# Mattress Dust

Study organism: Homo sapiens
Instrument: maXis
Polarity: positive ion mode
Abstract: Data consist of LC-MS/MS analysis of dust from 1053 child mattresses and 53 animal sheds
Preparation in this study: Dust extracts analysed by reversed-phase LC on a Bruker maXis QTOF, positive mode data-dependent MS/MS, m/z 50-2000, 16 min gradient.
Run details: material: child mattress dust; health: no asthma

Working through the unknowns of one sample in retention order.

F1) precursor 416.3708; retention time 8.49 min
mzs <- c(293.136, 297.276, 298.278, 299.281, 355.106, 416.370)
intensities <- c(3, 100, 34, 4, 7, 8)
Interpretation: Best ion formula, uncertain: C24H50NO4+. (p = 0.75).
Candidates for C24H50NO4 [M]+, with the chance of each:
  CCCCCCCCCCCCCCCCC(=O)OCC[N+](C)(CCO)CCO (in silico): 0.11
  other: 0.89
Peak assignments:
  416.370 precursor
  297.276 C19H37O2+

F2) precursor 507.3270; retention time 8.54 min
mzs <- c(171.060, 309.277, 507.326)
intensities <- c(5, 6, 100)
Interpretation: [M+H]+ of C29H46O7; best candidate, uncertain: CCCCCCCC(=O)OC1CCC2(C)OC2C(O)C2=C(C)C(=O)OC2(OC)CC(C)=CCCC1C. This scan alone may not settle the call. (p = 0.66).
Candidates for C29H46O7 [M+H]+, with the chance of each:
  CCCCCCCC(=O)OC1CCC2(C)OC2C(O)C2=C(C)C(=O)OC2(OC)CC(C)=CCCC1C: 0.66
  other: 0.34
Peak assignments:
  507.326 precursor
  309.277 C20H37O2+

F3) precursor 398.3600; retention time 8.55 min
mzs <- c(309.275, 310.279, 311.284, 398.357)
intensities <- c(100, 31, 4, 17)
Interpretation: [M]+ of C24H48NO3; a weak lead is CCCCCCCCC=CCCCCCCCC(=O)OCC[N+](C)(C)CCO or something close to it. Likely class: Fatty Acyls. (p = 0.58).
Candidates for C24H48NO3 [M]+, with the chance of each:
  CCCCCCCCC=CCCCCCCCC(=O)OCC[N+](C)(C)CCO: 0.58
  other: 0.42
Peak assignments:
  309.275 C20H37O2+ (loss of C4H11NO)

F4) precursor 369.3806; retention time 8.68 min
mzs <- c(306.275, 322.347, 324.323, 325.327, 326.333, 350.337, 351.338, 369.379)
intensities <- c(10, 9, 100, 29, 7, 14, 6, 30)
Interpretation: Likely formula C23H48N2O ([M+H]+, ion C23H49N2O+). This scan alone may not settle the call. (p = 0.71).
Candidates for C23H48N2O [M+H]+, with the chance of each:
  Stearamidopropyl dimethylamine, CCCCCCCCCCCCCCCCCC(=O)NCCCN(C)C: 0.37
  N-[3-(dimethylamino)propyl]-16-methylheptadecanamide, CC(C)CCCCCCCCCCCCCCC(=O)NCCCN(C)C: 0.19
  N-[1-(dimethylamino)propan-2-yl]octadecanamide, CCCCCCCCCCCCCCCCCC(=O)NC(C)CN(C)C: 0.05
  N-[3-(ethylamino)propyl]octadecanamide, CCCCCCCCCCCCCCCCCC(=O)NCCCNCC: 0.03
  other: 0.36
Peak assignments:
  324.323 C21H42NO+ (loss of C2H7N)
  322.347 C22H44N+ (loss of CH5NO)

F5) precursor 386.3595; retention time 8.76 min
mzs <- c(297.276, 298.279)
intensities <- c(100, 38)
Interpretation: Best ion formula, uncertain: C23H48NO3+. This scan alone may not settle the call. (p = 0.77).
Peak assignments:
  297.276 C19H37O2+ (loss of C4H11NO)

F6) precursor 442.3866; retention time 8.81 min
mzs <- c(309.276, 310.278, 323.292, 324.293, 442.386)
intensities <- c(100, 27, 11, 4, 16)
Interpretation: Best ion formula, uncertain: C26H52NO4+. This scan alone may not settle the call. (p = 0.87).
Peak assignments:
  442.386 precursor
  323.292 C21H39O2+
  309.276 C20H37O2+

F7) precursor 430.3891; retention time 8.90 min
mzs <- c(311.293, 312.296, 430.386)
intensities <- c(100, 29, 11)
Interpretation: [M]+ of C25H52NO4; a weak lead is bis(2-hydroxyethyl)-methyl-(2-octadecanoyloxyethyl)azanium, CCCCCCCCCCCCCCCCCC(=O)OCC[N+](C)(CCO)CCO or something close to it. (p = 0.62).
Candidates, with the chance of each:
  bis(2-hydroxyethyl)-methyl-(2-octadecanoyloxyethyl)azanium, CCCCCCCCCCCCCCCCCC(=O)OCC[N+](C)(CCO)CCO as [M]+: 0.62
  2-(2-prop-2-enoxyethoxy)ethyl octadecanoate, C=CCOCCOCCOC(=O)CCCCCCCCCCCCCCCCC as [M+NH4]+: 0.04
  2-[2-[2-(methylamino)ethoxy]ethoxy]ethyl octadecanoate, CCCCCCCCCCCCCCCCCC(=O)OCCOCCOCCNC as [M+H]+: 0.03
  other: 0.31
Peak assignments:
  430.386 precursor
  311.293 C20H39O2+

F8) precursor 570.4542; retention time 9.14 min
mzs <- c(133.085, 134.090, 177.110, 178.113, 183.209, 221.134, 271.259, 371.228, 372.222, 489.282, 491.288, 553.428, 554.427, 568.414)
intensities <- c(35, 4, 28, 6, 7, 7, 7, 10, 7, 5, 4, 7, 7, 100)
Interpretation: Likely formula C29H60O9 ([M+NH4]+, ion C29H64NO9+). Some main peaks are unassigned, so the spectrum may be mixed.

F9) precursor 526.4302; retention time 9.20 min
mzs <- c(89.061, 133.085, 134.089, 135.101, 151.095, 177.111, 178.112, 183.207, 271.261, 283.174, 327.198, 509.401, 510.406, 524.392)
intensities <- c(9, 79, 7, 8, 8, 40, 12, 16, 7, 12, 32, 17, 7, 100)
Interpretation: Likely formula C27H56O8 ([M+NH4]+, ion C27H60NO8+). Likely class: Organooxygen compounds. (p = 0.76).
Candidates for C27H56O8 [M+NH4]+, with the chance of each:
  CCCCCCCCCCCCCOCCOCCOCCOCCOCCOCCOCCO: 0.18
  CC(C)CCCCCCCCCCOCCOCCOCCOCCOCCOCCOCCO: 0.15
  other: 0.67
Peak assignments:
  509.401 C27H57O8+ (loss of NH3)
  327.198 C14H31O8+
  283.174 C12H27O7+
  271.261 C17H35O2+
  151.095 C6H15O4+
  135.101 C6H15O3+

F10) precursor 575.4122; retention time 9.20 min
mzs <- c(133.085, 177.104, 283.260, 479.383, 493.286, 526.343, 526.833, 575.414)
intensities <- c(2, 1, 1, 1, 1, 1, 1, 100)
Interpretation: Composition C29H60NaO9+; not identified further. This ion alone may not settle the call.

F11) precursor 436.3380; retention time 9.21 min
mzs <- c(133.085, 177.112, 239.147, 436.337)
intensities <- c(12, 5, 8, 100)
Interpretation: [M+Na]+ of C24H47NO4; a weak lead is N-[2-[2-(2-hydroxyethoxy)ethoxy]ethyl]octadec-9-enamide, CCCCCCCCC=CCCCCCCCC(=O)NCCOCCOCCO or something close to it. This ion alone may not settle the call. (p = 0.60)

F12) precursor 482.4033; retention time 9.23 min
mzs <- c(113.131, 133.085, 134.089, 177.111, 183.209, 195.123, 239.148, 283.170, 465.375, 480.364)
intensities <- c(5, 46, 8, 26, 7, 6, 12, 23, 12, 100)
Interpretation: Likely formula C25H52O7 ([M+NH4]+, ion C25H56NO7+).

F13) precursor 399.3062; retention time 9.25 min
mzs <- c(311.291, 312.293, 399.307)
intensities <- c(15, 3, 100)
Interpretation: [M+Na]+ of C21H44O5; a weak lead is 2-[2-[2-(2-tridecan-7-yloxyethoxy)ethoxy]ethoxy]ethanol, CCCCCCC(CCCCCC)OCCOCCOCCOCCO or something close to it. This ion alone may not settle the call. (p = 0.52).
Peak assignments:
  399.307 precursor
  311.291 C20H39O2+ (loss of CH5NaO3)

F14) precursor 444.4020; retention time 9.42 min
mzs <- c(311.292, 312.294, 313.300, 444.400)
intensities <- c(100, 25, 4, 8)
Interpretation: Best ion formula, uncertain: C26H54NO4+. (p = 0.68).
Candidates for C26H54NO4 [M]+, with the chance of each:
  CCCCCCCCCCCCCCCCCC(=O)OCC[N+](C)(C)CCOCCO (in silico): 0.11
  other: 0.89
Peak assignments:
  444.400 precursor
  311.292 C20H39O2+

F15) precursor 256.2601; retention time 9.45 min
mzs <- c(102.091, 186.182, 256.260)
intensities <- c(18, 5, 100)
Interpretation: Composition C16H34NO+; not identified further. This scan alone may not settle the call. (p = 0.96).
Candidates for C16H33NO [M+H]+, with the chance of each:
  N-(9-methyldecyl)pentanamide, CCCCC(=O)NCCCCCCCCC(C)C: 0.33
  N-undecylpentanamide, CCCCCCCCCCCNC(=O)CCCC: 0.15
  N,N-dimethyltetradecanamide, CCCCCCCCCCCCCC(=O)N(C)C: 0.12
  N-tetradecylacetamide, CCCCCCCCCCCCCCNC(C)=O: 0.05
  N-methylpentadecanamide, CCCCCCCCCCCCCCC(=O)NC: 0.04
  other: 0.31
Peak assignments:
  102.091 C5H12NO+

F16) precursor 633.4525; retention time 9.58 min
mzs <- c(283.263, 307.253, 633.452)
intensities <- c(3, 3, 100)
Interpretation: Best ion formula, uncertain: C32H66NaO10+. This ion alone may not settle the call.

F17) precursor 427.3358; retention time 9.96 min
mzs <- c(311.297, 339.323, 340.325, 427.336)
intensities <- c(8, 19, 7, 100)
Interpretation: [M+Na]+ of C23H48O5; a weak lead is 2-[2-[2-(2-pentadecoxyethoxy)ethoxy]ethoxy]ethanol, CCCCCCCCCCCCCCCOCCOCCOCCOCCO or something close to it. This ion alone may not settle the call. (p = 0.55).
Peak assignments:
  427.336 precursor
  339.323 C22H43O2+ (loss of CH5NaO3)
  311.297 C20H39O2+

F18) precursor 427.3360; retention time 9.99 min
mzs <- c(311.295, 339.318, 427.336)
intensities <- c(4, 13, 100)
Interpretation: Composition C23H48NaO5+; not identified further. This ion alone may not settle the call.

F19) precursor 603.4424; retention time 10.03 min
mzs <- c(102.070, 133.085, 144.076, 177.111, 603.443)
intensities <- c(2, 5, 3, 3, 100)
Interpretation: Likely formula C31H64O9 ([M+Na]+, ion C31H64NaO9+). This scan alone may not settle the call. (p = 0.73).
Candidates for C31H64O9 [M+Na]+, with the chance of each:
  CCCCCCCCCCCCCCCOCCOCCOCCOCCOCCOCCOCCOCCO: 0.20
  CCCCCCCCCCCCCOCCOCCOCCOCCOCCOCCOCCOCCOCC: 0.12
  CCCCCCCCCCCCOCC(C)OCC(C)OCC(C)OCCOCCOCCOCCOCCO: 0.03
  other: 0.65

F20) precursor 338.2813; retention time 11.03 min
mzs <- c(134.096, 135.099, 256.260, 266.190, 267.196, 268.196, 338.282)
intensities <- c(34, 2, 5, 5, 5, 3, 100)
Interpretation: [M+H]+ of C24H35N, probably CC(C)(C)CC(C)(C)c1ccc(Nc2ccc(C(C)(C)C)cc2)cc1. Likely class: Benzene and substituted derivatives. (p = 0.74).
Candidates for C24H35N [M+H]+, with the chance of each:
  CC(C)(C)CC(C)(C)c1ccc(Nc2ccc(C(C)(C)C)cc2)cc1: 0.74
  other: 0.26
Peak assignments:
  338.282 precursor
  266.190 C19H24N+ (*C(C)(C)c1ccc(Nc2ccc(C(C)(C)C)cc2)cc1)
  134.096 C9H12N+

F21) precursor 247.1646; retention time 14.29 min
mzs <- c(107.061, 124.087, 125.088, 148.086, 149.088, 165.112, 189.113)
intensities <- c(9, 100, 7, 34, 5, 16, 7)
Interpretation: Best ion formula, uncertain: C12H19N6+. (p = 0.74).
Peak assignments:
  189.113 C10H13N4+ (loss of C2H6N2)
  165.112 C8H13N4+ (loss of C4H6N2)
  148.086 C8H10N3+ (loss of C4H9N3)
  124.087 C6H10N3+
  107.061 C6H7N2+
